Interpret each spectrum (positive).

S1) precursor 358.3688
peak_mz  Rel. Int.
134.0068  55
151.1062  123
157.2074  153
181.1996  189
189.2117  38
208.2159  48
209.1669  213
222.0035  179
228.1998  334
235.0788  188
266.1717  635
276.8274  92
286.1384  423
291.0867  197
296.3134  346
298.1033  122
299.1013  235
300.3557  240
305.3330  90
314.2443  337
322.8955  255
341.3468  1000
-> Best ion formula, uncertain: C22H48NO2+. A better scan would help confirm this. Much of the strong signal is not assigned to this ion. tR 1.4 min.

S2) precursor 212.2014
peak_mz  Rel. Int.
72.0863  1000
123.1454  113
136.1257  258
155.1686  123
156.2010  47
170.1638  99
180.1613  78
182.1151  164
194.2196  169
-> Best ion formula, uncertain: C13H26NO+. A better scan would help confirm this. Much of the strong signal is not assigned to this ion. tR 1.5 min.

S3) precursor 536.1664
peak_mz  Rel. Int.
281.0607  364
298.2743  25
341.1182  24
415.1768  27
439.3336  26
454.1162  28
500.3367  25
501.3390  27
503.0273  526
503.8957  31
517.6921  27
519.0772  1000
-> Reads as siloxane background ion. A better scan would help confirm this. tR 1.6 min.

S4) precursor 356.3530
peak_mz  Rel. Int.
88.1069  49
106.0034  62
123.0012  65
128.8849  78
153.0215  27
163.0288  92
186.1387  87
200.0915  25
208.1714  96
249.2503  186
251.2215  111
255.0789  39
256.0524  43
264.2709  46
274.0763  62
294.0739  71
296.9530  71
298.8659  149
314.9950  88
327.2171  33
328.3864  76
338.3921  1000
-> Best ion formula, uncertain: C22H46NO2+. Much of the strong signal is not assigned to this ion. tR 1.6 min.

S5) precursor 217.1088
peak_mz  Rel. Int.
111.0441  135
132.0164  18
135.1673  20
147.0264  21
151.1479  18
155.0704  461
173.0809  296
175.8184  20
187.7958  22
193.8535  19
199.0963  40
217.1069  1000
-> Low-mass fragments fit 173.0809 C8H13O4+, 155.0704 C8H11O3+, 111.0441 C6H7O2+. tR 1.7 min.

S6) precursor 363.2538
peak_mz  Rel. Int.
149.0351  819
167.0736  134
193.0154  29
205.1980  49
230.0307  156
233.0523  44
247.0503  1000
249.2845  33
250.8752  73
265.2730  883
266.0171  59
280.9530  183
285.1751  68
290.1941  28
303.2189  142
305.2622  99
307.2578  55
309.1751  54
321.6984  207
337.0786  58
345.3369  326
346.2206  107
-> Best ion formula, uncertain: C22H35O4+. A better scan would help confirm this. Much of the strong signal is not assigned to this ion. tR 1.7 min.

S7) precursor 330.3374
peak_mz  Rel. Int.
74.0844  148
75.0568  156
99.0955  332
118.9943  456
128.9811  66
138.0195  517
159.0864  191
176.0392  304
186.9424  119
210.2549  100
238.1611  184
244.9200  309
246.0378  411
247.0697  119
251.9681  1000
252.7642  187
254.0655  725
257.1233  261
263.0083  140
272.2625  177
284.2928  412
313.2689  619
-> Best ion formula, uncertain: C20H44NO2+. Much of the strong signal is not assigned to this ion. tR 1.8 min.

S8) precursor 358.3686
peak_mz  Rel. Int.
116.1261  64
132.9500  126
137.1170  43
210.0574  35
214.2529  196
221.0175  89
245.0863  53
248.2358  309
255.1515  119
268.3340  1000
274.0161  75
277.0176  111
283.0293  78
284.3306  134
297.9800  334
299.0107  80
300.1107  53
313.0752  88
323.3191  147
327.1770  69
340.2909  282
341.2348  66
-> Best ion formula, uncertain: C22H48NO2+. tR 1.9 min.

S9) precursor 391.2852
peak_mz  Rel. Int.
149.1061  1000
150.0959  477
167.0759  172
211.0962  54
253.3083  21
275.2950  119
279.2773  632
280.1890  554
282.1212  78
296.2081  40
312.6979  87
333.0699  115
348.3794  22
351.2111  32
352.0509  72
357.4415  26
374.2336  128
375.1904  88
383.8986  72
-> Best ion formula, uncertain: C24H39O4+. A better scan would help confirm this. Much of the strong signal is not assigned to this ion. tR 1.9 min.

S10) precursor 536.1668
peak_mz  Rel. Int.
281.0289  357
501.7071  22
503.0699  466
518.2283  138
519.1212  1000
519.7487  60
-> Reads as siloxane background ion. A better scan would help confirm this. tR 1.9 min.

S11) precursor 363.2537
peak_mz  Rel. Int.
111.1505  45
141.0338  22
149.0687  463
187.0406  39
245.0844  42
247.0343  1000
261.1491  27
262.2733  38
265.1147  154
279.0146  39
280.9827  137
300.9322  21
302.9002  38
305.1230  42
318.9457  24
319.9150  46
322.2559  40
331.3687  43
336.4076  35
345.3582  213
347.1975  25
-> Best ion formula, uncertain: C22H35O4+. A better scan would help confirm this. Much of the strong signal is not assigned to this ion. tR 2.1 min.

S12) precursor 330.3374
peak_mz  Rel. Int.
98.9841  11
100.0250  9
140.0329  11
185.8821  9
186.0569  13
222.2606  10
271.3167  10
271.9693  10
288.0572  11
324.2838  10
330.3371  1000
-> Best ion formula, uncertain: C20H44NO2+. tR 2.1 min.

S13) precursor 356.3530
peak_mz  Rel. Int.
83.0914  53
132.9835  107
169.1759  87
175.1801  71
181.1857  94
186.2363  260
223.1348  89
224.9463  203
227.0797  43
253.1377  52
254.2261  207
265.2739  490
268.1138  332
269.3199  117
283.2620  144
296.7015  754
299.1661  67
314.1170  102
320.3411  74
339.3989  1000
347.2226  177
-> Ion formula C22H46NO2+; adduct and structure open. A better scan would help confirm this. Much of the strong signal is not assigned to this ion. tR 2.2 min.

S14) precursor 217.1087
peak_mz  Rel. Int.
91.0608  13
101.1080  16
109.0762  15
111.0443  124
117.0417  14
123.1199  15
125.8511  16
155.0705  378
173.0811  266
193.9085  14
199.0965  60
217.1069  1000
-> Low-mass fragments fit 173.0811 C8H13O4+, 155.0705 C8H11O3+, 111.0443 C6H7O2+. tR 2.2 min.

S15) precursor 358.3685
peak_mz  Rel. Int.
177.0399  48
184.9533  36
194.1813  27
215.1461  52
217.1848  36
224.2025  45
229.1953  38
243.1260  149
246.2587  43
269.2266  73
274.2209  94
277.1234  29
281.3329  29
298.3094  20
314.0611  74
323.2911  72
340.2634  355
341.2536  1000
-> Best ion formula, uncertain: C22H48NO2+. Much of the strong signal is not assigned to this ion. tR 2.2 min.

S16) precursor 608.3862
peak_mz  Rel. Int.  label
97.9710  28
122.9151  33
128.8510  27
131.0702  70  C6H11O3+
133.0862  1000  C6H13O3+
158.9164  30
177.1118  194  C8H17O4+
221.1381  54  C10H21O5+
227.0779  30
250.9111  29
292.0275  30
324.1644  30
394.7505  31
437.7873  35
517.2912  34
520.6772  31
536.0721  30
606.0249  32
-> Likely HO-PEG13-OH, OCCOCCOCCOCCOCCOCCOCCOCCOCCOCCOCCOCCOCCO (C26H54O14, [M+NH4]+). tR 2.3 min.
Candidates for C26H54O14 [M+NH4]+, with the chance of each: HO-PEG13-OH, OCCOCCOCCOCCOCCOCCOCCOCCOCCOCCOCCOCCOCCO 90% | other 10%

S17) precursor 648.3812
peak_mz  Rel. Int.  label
99.0442  297  C5H7O2+
111.0447  165  C6H7O2+
118.9763  63
129.0556  134  C6H9O3+
131.0713  155  C6H11O3+
133.0862  1000  C6H13O3+
151.0982  60
155.0720  199
173.0819  129  C8H13O4+
175.0979  114
177.1130  257  C8H17O4+
191.9129  60
199.0975  75  C10H15O4+
280.9596  57
290.0353  58  C6H12NO12+
401.7268  65
462.3966  59
489.2758  61
504.3418  65
513.2048  61
594.9355  70
631.3559  71  C28H55O15+
-> Best ion formula, uncertain: C28H58NO15+. This spectrum alone may not be enough to confirm it. tR 2.3 min.

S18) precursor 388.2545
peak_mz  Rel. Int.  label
102.0782  38
115.0566  135
124.0704  34
133.0863  1000  C6H13O3+
159.0830  118
163.0131  38
177.1120  301  C8H17O4+
283.1763  47  C12H27O7+
290.9473  39
301.2651  43
319.9823  42
320.3587  36
327.2050  63
371.2280  126  C16H35O9+
-> Likely Octaethylene glycol, OCCOCCOCCOCCOCCOCCOCCOCCO (C16H34O9, [M+NH4]+). A better scan would help confirm this. tR 2.4 min.
Candidates for C16H34O9 [M+NH4]+, with the chance of each: Octaethylene glycol, OCCOCCOCCOCCOCCOCCOCCOCCO 73% | other 27%

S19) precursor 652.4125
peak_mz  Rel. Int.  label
104.8689  24
115.0560  124
131.0702  71  C6H11O3+
133.0861  1000  C6H13O3+
134.9471  26
143.0942  30
145.8512  25
159.0828  60
175.0962  32
177.1118  144  C8H17O4+
247.2472  24
304.2118  23
314.8055  32
321.8590  30
377.8721  29
448.9726  68
526.9537  27
581.6873  28
581.8798  29
-> Likely HO-PEG14-OH, OCCOCCOCCOCCOCCOCCOCCOCCOCCOCCOCCOCCOCCOCCO (C28H58O15, [M+NH4]+). A better scan would help confirm this. tR 2.4 min.
Candidates for C28H58O15 [M+NH4]+, with the chance of each: HO-PEG14-OH, OCCOCCOCCOCCOCCOCCOCCOCCOCCOCCOCCOCCOCCOCCO 72% | other 28%

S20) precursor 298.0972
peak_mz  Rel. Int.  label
96.9019  21
136.0139  1000
145.0121  25
163.0734  125  C8H9N3O+•
210.1800  21
263.1376  39
280.2323  147
281.2596  67
-> Best ion formula, uncertain: C11H16N5O3S+. tR 2.4 min.

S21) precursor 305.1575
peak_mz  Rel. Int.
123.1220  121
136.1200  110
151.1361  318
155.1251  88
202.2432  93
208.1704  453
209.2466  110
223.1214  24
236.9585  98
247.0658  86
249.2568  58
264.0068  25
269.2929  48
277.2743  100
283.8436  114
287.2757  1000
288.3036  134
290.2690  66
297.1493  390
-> Best ion formula, uncertain: C12H26NaO7+. Another ion of the same compound would help confirm this. Much of the strong signal is not assigned to this ion. tR 2.5 min.

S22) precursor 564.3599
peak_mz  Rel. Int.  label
115.0563  160
119.9293  37
131.0704  35
133.0862  1000  C6H13O3+
133.8951  37
159.0830  112
177.1118  236  C8H17O4+
220.8279  43
220.8467  35
221.1384  36
236.1916  37
252.0692  37
273.9820  39
283.0793  36
394.8269  41
425.9650  41
483.9354  41
505.0233  38
534.6379  40
-> Likely dodecaethylene glycol, OCCOCCOCCOCCOCCOCCOCCOCCOCCOCCOCCOCCO (C24H50O13, [M+NH4]+). Likely class: Organooxygen compounds. tR 2.5 min.
Candidates for C24H50O13 [M+NH4]+, with the chance of each: dodecaethylene glycol, OCCOCCOCCOCCOCCOCCOCCOCCOCCOCCOCCOCCO 72% | other 28%

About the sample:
Source: Homo sapiens
MS platform: LTQ Orbitrap Velos
Treatment: viral protein orf10 plasmid
Strain: HEK293T
Material: cells
Time: 48 h
Project: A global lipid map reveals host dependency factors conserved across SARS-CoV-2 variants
Tags: SARS-CoV-2, coronavirus, COVID-19, lipidomics, triacylglycerol, lipid droplets
Repository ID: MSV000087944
